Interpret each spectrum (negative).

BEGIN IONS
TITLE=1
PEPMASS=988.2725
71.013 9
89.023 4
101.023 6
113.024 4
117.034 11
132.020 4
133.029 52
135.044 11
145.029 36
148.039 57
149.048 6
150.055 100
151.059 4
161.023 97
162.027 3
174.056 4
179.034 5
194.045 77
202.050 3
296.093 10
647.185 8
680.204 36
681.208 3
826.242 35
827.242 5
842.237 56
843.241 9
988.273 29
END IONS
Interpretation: Ion C45H50NO24-, likely [M-H]- of C45H51NO24; structure open. CE 27.5.

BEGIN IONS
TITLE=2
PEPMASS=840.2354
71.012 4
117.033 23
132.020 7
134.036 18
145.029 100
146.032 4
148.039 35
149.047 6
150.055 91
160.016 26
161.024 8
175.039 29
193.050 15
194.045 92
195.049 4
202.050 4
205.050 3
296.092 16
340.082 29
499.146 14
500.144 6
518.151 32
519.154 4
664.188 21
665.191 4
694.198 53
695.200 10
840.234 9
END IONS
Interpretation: Ion C40H42NO19-, likely [M-H]- of C40H43NO19; structure open. CE 27.5.

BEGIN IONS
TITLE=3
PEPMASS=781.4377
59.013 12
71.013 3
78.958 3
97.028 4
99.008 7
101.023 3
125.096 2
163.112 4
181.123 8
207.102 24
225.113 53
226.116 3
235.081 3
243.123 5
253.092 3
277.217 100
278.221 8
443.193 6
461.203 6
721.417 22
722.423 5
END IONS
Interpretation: Ion formula probably C41H65O14-. CE 27.5.
Peaks:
  181.123 C11H17O2-
  207.102 C12H15O3-
  225.113 C12H17O4-
  243.123 C12H19O5-
  277.217 C18H29O2-
  443.193 C21H31O10-
  461.203 C21H33O11-
  721.417 C39H61O12- (C2H4O2 lost)

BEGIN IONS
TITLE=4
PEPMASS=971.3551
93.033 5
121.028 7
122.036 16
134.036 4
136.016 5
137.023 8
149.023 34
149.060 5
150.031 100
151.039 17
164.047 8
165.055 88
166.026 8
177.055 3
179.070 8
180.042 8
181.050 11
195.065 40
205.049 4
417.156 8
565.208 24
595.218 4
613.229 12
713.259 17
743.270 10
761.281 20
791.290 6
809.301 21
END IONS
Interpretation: Low-mass fragments fit 166.026 C6H4N3O3-, 150.031 C6H4N3O2-, 122.036 C5H4N3O-. CE 27.5.

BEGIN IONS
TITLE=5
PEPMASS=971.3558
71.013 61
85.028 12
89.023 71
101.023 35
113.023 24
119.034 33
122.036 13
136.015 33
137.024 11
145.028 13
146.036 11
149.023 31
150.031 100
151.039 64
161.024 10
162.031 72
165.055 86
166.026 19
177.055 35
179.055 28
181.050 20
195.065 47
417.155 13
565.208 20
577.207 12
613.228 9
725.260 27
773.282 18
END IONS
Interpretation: Low-mass fragments fit 166.026 C6H4N3O3-, 150.031 C6H4N3O2-, 122.036 C5H4N3O-. CE 27.5.

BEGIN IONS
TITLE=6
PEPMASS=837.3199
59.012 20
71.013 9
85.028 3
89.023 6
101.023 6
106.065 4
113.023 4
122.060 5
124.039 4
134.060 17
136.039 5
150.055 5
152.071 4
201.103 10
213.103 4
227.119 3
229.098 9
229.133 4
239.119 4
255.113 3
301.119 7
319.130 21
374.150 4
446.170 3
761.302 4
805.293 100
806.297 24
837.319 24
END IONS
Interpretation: Likely Ep-PxB-2, COC(=O)C1C(=O)c2c([nH]c(Cc3[nH]c(C=O)c(C)c3CCOC3OC(CO)C(O)C(O)C3O)c2C)C1c1[nH]c(C=C2NC(=O)C(C(O)CO)=C2C)c(C)c1CCC(=O)O or a close isomer (C41H50N4O15, [M-H]-). Class: Tetrapyrroles and derivatives. CE 27.5.
Candidates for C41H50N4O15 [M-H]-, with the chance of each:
  Ep-PxB-2, COC(=O)C1C(=O)c2c([nH]c(Cc3[nH]c(C=O)c(C)c3CCOC3OC(CO)C(O)C(O)C3O)c2C)C1c1[nH]c(C=C2NC(=O)C(C(O)CO)=C2C)c(C)c1CCC(=O)O 0.73
  something else 0.27
Peaks:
  134.060 C6H6N4-•
  229.098 C13H13N2O2-
  239.119 C15H15N2O-
  301.119 C16H17N2O4-
  319.130 C16H19N2O5-
  805.293 C40H45N4O14- (CH4O lost)
  837.319 C41H49N4O15- (precursor)

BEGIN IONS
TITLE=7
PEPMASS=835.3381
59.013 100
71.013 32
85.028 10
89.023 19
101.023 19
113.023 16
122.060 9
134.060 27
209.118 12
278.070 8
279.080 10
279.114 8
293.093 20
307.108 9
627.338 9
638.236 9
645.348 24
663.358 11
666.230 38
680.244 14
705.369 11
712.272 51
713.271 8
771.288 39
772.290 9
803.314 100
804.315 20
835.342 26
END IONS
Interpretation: Ion formula probably C42H51N4O14-. CE 27.5.
Peaks:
  113.023 C3H3N3O2-•
  134.060 C6H6N4-•
  209.118 C10H15N3O2-•
  279.080 C4H15N4O10-
  279.114 C17H15N2O2-
  293.093 C17H13N2O3-
  307.108 C18H15N2O3-
  638.236 C32H36N3O11- (C10H15NO3 lost)
  666.230 C33H36N3O12- (C9H15NO2 lost)
  712.272 C35H42N3O13- (C7H9NO lost)
  713.271 C39H41N2O11- (C3H10N2O3 lost)
  771.288 C40H43N4O12- (C2H8O2 lost)
  803.314 C41H47N4O13- (CH4O lost)
  835.342 C42H51N4O14- (precursor)

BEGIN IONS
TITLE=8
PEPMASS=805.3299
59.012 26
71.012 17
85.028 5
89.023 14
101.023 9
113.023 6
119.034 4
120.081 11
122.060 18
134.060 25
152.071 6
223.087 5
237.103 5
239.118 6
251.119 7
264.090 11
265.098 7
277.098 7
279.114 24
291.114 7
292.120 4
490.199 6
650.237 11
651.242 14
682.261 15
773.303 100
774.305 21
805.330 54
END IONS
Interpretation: Tentatively C=CC1=C(C)C(Cc2[nH]c(C3c4[nH]c(Cc5[nH]c(C=O)c(C)c5CCOC5OC(CO)C(O)C(O)C5O)c(C)c4C(=O)C3C(=O)OC)c(CCC(=O)O)c2C)NC1=O or a related isomer (C41H50N4O13, [M-H]-). Class: Tetrapyrroles and derivatives. CE 27.5.
Candidates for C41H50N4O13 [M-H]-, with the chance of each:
  C=CC1=C(C)C(Cc2[nH]c(C3c4[nH]c(Cc5[nH]c(C=O)c(C)c5CCOC5OC(CO)C(O)C(O)C5O)c(C)c4C(=O)C3C(=O)OC)c(CCC(=O)O)c2C)NC1=O 0.62
  something else 0.38
Peaks:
  122.060 C5H6N4-•
  134.060 C6H6N4-•
  223.087 C14H11N2O-
  237.103 C15H13N2O-
  251.119 C16H15N2O-
  264.090 C16H12N2O2-•
  265.098 C16H13N2O2-
  277.098 C17H13N2O2-
  279.114 C17H15N2O2-
  291.114 C18H15N2O2-
  292.120 C15H18NO5-
  490.199 C27H28N3O6-
  650.237 C33H36N3O11- (C8H13NO2 lost)
  682.261 C34H40N3O12- (C7H9NO lost)
  773.303 C40H45N4O12- (CH4O lost)
  805.330 C41H49N4O13- (precursor)

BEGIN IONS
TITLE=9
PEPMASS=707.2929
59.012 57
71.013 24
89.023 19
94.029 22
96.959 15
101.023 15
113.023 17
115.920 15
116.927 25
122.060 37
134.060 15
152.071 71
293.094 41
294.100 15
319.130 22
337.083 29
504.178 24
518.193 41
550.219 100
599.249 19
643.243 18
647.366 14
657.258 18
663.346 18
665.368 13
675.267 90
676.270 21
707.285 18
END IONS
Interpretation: Neutral losses: CH4O to 675.267. Tentative formulas, best first: C36H43N4O11-, score 0.23. CE 27.5.

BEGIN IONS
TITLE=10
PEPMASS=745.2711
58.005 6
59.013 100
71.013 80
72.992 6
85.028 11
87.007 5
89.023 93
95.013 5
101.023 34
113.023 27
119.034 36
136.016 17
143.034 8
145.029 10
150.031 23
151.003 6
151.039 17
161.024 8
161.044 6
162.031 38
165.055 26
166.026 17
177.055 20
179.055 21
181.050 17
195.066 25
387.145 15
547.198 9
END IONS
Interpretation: Ion formula probably C37H45O16-. This spectrum alone may not be enough to confirm it. CE 27.5.

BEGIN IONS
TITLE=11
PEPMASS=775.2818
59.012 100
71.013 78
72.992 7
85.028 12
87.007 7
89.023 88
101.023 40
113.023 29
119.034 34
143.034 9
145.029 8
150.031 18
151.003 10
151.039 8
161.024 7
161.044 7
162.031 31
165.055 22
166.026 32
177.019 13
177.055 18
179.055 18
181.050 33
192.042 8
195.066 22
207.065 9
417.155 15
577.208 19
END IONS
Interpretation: Low-mass fragments fit 166.026 C6H4N3O3-, 150.031 C6H4N3O2-. CE 27.5.

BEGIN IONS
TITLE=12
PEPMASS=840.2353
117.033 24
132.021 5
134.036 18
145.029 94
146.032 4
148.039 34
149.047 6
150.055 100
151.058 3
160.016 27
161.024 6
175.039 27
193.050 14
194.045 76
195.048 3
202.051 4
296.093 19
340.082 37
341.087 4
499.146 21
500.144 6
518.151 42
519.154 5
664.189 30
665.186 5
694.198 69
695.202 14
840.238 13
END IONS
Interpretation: Ion C40H42NO19-, likely [M-H]- of C40H43NO19; structure open. CE 27.5.

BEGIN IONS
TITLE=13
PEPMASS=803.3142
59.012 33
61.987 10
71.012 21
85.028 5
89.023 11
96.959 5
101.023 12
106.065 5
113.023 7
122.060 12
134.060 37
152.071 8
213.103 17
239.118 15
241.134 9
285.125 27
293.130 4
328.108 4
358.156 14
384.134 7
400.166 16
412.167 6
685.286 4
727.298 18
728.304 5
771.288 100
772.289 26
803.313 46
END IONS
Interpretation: Tentatively Ep-PxB-5, C=CC1=C(C)C(=Cc2[nH]c(C3c4[nH]c(Cc5[nH]c(C=O)c(C)c5CCOC5OC(CO)C(O)C(O)C5O)c(C)c4C(=O)C3C(=O)OC)c(CCC(=O)O)c2C)NC1=O or a related isomer (C41H48N4O13, [M-H]-). Class: Tetrapyrroles and derivatives. CE 27.5.
Candidates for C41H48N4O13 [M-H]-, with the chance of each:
  Ep-PxB-5, C=CC1=C(C)C(=Cc2[nH]c(C3c4[nH]c(Cc5[nH]c(C=O)c(C)c5CCOC5OC(CO)C(O)C(O)C5O)c(C)c4C(=O)C3C(=O)OC)c(CCC(=O)O)c2C)NC1=O 0.51
  something else 0.49
Peaks:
  134.060 C6H6N4-•
  152.071 C8H10NO2-
  241.134 C15H17N2O-
  285.125 C16H17N2O3-
  293.130 C18H17N2O2-
  358.156 C22H20N3O2-
  412.167 C25H22N3O3-
  727.298 C39H43N4O10- (C2H4O3 lost)
  771.288 C40H43N4O12- (CH4O lost)
  803.313 C41H47N4O13- (precursor)

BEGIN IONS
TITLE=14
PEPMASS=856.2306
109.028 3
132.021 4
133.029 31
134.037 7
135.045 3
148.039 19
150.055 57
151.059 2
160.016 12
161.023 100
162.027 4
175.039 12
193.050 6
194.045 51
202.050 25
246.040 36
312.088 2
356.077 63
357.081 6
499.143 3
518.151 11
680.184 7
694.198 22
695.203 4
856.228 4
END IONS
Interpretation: Ion formula C40H42NO20-; adduct and structure open. CE 27.5.

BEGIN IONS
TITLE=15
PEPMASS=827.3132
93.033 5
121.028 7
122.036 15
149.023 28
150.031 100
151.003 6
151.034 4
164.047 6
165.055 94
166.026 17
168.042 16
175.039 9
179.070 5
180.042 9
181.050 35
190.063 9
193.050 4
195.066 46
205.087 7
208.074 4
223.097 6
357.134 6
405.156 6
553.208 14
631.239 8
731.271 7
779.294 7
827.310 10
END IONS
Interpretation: Low-mass fragments fit 168.042 C6H6N3O3-, 166.026 C6H4N3O3-, 150.031 C6H4N3O2-, 122.036 C5H4N3O-. CE 27.5.

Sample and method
Species named by the depositors: Portulaca oleracea
Acquired on: Q Exactive
Title: Reference metabolome of Portulaca oleracea, several tissues, redundant spectra removed
